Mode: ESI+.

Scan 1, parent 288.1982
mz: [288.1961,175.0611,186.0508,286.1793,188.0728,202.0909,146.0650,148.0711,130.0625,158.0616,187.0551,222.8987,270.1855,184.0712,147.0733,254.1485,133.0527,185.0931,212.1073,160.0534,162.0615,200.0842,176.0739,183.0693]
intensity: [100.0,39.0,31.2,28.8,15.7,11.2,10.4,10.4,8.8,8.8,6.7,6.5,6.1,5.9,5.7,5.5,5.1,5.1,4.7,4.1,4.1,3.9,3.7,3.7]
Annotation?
Best ion formula, uncertain: C18H26NO2+. Retention 5.9 min.

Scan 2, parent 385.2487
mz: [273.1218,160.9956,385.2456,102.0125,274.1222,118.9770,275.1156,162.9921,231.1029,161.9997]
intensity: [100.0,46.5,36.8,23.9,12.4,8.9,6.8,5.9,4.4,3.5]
annotation: ["C11H21N4S2+",null,"C19H37N4S2+ (precursor)",null,null,null,null,null,null,null]
Annotation?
Ion C19H37N4S2+, likely [M+H]+ of C19H36N4S2; structure open. Confidence 0.71. Retention 7.2 min.
Ranked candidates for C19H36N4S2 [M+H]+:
  6-(dioctylamino)-1H-1,3,5-triazine-2,4-dithione, CCCCCCCCN(CCCCCCCC)c1nc(=S)[nH]c(=S)[nH]1: 0.10
  6-[bis(2-ethylhexyl)amino]-1H-1,3,5-triazine-2,4-dithione, CCCCC(CC)CN(CC(CC)CCCC)c1nc(=S)[nH]c(=S)[nH]1: 0.06
  not listed: 0.84

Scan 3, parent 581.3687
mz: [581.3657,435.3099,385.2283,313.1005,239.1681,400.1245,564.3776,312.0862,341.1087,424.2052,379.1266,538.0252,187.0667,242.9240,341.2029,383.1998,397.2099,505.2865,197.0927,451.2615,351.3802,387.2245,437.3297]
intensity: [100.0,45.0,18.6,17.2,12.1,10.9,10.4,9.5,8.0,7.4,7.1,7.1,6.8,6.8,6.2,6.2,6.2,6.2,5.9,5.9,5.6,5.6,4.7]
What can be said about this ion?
Ion formula C30H54NaO9+; adduct and structure open. This scan alone may not settle the call. Retention 6.1 min.

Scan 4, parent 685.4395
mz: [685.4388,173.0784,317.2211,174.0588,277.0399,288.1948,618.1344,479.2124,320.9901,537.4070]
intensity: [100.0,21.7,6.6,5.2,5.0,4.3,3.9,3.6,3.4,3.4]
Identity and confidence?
Best ion formula, uncertain: C42H63NaO4P+. This ion alone may not settle the call. Retention 7.3 min.

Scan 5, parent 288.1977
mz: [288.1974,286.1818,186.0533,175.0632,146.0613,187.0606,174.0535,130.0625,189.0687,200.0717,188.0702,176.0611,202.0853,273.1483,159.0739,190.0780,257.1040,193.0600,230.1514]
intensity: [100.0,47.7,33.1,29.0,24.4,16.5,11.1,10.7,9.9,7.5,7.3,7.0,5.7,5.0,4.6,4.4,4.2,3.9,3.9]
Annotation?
Ion formula C18H26NO2+; adduct and structure open. Retention 6.9 min.

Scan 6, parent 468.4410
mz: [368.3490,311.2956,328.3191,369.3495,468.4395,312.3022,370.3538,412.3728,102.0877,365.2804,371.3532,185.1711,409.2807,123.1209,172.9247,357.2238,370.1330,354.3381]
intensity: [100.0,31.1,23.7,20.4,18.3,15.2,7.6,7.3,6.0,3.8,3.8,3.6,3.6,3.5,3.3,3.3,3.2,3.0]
annotation: ["C23H46NO2+","C20H39O2+","C20H42NO2+",null,"C29H58NO3+ (precursor)",null,null,null,null,null,null,null,null,null,null,null,null,null]
What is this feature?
Tentatively CCCCCCCCCCCCCCCCCC(=O)OCCN1C(C)(C)CC(O)CC1(C)C or a related isomer (C29H57NO3, [M+H]+). Class: Fatty Acyls. Confidence 0.61. Retention 5.9 min.
Ranked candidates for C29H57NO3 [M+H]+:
  CCCCCCCCCCCCCCCCCC(=O)OCCN1C(C)(C)CC(O)CC1(C)C: 0.61
  not listed: 0.39

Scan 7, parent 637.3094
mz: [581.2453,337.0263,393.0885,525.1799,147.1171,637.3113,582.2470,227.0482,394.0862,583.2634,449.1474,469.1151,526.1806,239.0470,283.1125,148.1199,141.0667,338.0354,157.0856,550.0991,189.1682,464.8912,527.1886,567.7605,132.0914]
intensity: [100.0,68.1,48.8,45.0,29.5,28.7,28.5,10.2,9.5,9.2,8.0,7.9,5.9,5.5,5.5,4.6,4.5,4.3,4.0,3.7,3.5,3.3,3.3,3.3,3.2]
annotation: ["C29H43O8P2+ (loss of C4H8)",null,"C15H23O8P2+","C25H35O8P2+","C11H15+","C33H51O8P2+ (precursor)",null,null,null,"C29H45O8P2+ (loss of C4H6)","C19H31O8P2+","C21H27O8P2+",null,null,null,null,"C4H14O3P+",null,null,null,null,null,null,null,null]
Identity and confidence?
Best ion formula, uncertain: C33H51O8P2+. Confidence 0.58. Retention 6.3 min.
Ranked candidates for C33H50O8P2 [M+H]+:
  CC(C)(C)c1ccc(OP2(=O)OCC3(CO2)COP(=O)(Oc2ccc(C(C)(C)C)cc2C(C)(C)C)OC3)c(C(C)(C)C)c1: 0.47
  not listed: 0.53

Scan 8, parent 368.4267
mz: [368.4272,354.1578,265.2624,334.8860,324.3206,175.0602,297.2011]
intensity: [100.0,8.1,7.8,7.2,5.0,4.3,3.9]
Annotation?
Best ion formula, uncertain: C25H54N+. This scan alone may not settle the call. Retention 6.8 min.

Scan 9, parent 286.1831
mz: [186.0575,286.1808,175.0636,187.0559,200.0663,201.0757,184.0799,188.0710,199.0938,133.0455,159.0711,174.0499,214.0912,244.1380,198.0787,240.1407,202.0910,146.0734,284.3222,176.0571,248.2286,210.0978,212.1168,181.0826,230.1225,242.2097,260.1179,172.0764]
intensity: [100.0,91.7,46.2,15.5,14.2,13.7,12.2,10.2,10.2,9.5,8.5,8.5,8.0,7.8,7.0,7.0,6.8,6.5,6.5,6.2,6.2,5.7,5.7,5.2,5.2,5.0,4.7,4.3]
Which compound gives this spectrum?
Reads as calcium adduct ion (CaC15H29NNa+). Confidence 0.79. Retention 7.1 min.

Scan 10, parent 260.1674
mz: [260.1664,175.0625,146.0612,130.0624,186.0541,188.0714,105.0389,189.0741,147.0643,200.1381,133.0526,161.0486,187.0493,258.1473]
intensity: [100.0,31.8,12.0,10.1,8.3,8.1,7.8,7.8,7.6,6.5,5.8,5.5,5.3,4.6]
annotation: ["C16H22NO2+ (precursor)",null,"C9H8NO+",null,null,"C11H10NO2+ (loss of C5H12)",null,null,null,null,null,null,null,null]
What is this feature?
Ion C16H22NO2+, likely [M+H]+ of C16H21NO2; structure open. This scan alone may not settle the call. Confidence 0.72. Retention 6.7 min.
Ranked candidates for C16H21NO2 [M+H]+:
  2-heptyl-3-hydroxy-4(1H)-Quinolone, CCCCCCCc1nc2ccccc2c(O)c1O: 0.26
  not listed: 0.74

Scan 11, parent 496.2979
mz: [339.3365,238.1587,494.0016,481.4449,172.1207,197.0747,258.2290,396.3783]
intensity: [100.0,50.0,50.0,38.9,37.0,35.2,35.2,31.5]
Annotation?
Best ion formula, uncertain: C28H44NNaO3P+. This ion alone may not settle the call. Retention 6.5 min.

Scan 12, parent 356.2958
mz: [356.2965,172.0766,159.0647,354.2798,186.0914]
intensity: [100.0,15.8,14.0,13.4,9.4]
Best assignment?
Best ion formula, uncertain: C24H38NO+. This scan alone may not settle the call. Retention 6.2 min.

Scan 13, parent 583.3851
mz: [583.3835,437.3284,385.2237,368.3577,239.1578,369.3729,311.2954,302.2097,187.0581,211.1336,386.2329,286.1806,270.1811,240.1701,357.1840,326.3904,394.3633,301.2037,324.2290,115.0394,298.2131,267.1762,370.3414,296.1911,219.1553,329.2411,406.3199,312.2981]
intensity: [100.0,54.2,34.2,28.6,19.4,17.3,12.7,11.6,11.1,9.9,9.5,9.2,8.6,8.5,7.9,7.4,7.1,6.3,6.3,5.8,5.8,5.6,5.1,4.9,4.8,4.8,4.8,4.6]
annotation: ["C30H56NaO9+ (precursor)",null,null,null,null,"C24H49O2+","C20H39O2+",null,null,"C12H19O3+",null,null,null,null,"C16H30NaO7+",null,null,"C16H29O5+",null,"C5H7O3+",null,"C19H23O+",null,null,null,null,null,null]
Identity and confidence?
Ion C30H56NaO9+, likely [M+Na]+ of C30H56O9; structure open. Class: Fatty Acyls. This scan alone may not settle the call. Confidence 0.90. Retention 6.4 min.
Ranked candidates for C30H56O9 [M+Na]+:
  CCCCCCCCCC(CC(=O)O)OC(=O)CC(CCCCCCCCC)OC1OC(C)C(O)C(O)C1O: 0.45
  not listed: 0.55

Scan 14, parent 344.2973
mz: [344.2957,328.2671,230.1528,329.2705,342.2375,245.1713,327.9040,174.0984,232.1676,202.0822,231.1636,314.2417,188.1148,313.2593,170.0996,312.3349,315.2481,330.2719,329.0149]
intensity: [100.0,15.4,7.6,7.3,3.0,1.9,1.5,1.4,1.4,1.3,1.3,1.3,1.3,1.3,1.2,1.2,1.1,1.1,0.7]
annotation: ["C23H38NO+ (precursor)","C22H34NO+ (loss of CH4)","C15H20NO+",null,null,null,null,null,"C15H22NO+",null,null,null,null,null,null,null,null,null,null]
Best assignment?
Best ion formula, uncertain: C23H38NO+. This scan alone may not settle the call. Confidence 0.70. Retention 7.3 min.

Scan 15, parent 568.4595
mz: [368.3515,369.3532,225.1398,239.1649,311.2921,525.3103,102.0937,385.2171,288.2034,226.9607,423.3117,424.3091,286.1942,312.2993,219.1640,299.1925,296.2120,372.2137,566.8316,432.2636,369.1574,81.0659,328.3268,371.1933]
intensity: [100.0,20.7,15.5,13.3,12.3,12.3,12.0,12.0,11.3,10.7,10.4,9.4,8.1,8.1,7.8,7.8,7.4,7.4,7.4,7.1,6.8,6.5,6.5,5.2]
annotation: ["C23H46NO2+",null,null,"C14H23O3+","C20H39O2+",null,null,null,null,null,"C25H43O5+","C24H42NO5+",null,null,null,null,null,null,null,null,null,null,null,null]
Annotation?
Ion C33H62NO6+, likely [M+H]+ of C33H61NO6; structure open. This scan alone may not settle the call. Confidence 0.76. Retention 6.0 min.
Ranked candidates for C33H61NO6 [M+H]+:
  CCCCCCCCCCCCCCCCCC(=O)OCCN1C(C)(C)CC(OC(=O)CCC(=O)O)CC1(C)C (in silico): 0.15
  not listed: 0.85

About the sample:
Organism or sample type: Pseudomonas aeruginosa
Mass spectrometer: microTOF LC
Preparation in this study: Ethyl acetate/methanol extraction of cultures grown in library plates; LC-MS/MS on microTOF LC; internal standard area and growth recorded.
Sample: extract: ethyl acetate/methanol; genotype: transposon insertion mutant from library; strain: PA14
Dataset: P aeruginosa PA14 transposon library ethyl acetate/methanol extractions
